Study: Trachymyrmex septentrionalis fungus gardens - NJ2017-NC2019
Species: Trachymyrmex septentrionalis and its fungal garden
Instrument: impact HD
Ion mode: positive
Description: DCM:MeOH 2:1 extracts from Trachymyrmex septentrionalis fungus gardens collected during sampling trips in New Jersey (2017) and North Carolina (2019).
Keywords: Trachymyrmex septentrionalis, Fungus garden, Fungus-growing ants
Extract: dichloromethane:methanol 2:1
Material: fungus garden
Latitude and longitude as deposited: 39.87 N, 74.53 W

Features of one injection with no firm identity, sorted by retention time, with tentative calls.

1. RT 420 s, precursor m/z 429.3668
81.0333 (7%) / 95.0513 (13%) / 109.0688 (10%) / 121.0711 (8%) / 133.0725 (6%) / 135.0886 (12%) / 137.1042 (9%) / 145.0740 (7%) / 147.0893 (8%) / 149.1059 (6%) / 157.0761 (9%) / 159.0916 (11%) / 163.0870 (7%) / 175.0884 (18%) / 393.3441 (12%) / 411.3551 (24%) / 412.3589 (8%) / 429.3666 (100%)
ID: Precursor loses H2O to 411.3551, 2 H2O to 393.3441. By mass alone: 159.0916 C10H11N2+, 157.0761 C10H9N2+, 81.0333 C5H5O+. Commonly read as 159.0916 (tryptophan immonium), though other structures fit. No confident formula. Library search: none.

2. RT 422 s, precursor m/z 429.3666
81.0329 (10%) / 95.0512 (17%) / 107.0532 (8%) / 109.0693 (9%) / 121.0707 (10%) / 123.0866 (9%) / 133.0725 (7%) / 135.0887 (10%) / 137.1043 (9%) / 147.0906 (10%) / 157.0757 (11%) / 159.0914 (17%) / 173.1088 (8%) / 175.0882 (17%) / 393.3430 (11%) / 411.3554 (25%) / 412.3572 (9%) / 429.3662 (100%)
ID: Precursor loses H2O to 411.3554. By mass alone: 159.0914 C10H11N2+, 157.0757 C10H9N2+. Commonly read as 159.0914 (tryptophan immonium), though other structures fit. No confident formula. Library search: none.

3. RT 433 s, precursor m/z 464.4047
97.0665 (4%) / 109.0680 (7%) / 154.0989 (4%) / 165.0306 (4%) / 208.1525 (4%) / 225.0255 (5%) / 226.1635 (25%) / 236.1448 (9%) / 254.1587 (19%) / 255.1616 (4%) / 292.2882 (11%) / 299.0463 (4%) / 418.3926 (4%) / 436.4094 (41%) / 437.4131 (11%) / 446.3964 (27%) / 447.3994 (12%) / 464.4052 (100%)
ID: Precursor loses CO to 436.4094. No confident formula. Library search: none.

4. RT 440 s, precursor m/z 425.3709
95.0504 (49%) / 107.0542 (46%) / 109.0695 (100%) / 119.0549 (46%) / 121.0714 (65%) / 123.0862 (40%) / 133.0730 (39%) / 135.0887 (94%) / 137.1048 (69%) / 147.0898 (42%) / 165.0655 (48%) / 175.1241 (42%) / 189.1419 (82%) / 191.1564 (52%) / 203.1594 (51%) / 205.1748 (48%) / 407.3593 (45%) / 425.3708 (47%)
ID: Precursor loses H2O to 407.3593. By mass alone: 165.0655 C8H9N2O2+. No confident formula. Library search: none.

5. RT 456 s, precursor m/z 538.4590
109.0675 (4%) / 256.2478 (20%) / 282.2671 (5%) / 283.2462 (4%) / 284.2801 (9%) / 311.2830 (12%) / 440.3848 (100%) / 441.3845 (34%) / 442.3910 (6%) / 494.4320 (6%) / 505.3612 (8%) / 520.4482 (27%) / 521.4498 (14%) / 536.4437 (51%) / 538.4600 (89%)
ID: Precursor loses H2O to 520.4482. Candidate ion formulas, none certain: C31H60N3O4+ (score 0.74, explains 58%). If right, neutral C31H59N3O4, [M+H]+. If C31H60N3O4+: fragments: 520.4482 C31H58N3O3+, 494.4320 C29H56N3O3+, 441.3845 C29H49N2O+, 440.3848 C25H50N3O3+. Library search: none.

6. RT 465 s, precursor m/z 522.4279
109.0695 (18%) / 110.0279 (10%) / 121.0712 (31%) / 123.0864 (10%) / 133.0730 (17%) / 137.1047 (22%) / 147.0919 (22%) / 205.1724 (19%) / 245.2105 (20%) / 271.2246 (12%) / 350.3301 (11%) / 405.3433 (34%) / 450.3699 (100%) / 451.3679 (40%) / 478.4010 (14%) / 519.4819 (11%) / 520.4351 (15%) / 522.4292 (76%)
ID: By mass alone: 147.0919 C9H11N2+. No confident formula. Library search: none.

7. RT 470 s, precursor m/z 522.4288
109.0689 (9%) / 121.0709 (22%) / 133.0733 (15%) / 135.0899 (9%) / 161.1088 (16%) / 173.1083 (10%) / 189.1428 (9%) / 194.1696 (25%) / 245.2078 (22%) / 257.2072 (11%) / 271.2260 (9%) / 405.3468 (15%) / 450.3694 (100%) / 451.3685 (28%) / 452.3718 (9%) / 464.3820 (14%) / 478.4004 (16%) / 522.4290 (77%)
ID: No confident formula. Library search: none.

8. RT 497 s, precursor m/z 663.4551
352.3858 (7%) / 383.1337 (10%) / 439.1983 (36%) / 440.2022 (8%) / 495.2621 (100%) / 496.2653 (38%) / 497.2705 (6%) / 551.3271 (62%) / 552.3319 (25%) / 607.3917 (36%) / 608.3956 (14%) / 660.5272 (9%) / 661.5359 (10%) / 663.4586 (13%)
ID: Composition C42H64O4P+; not identified further. This scan alone may not settle the call.
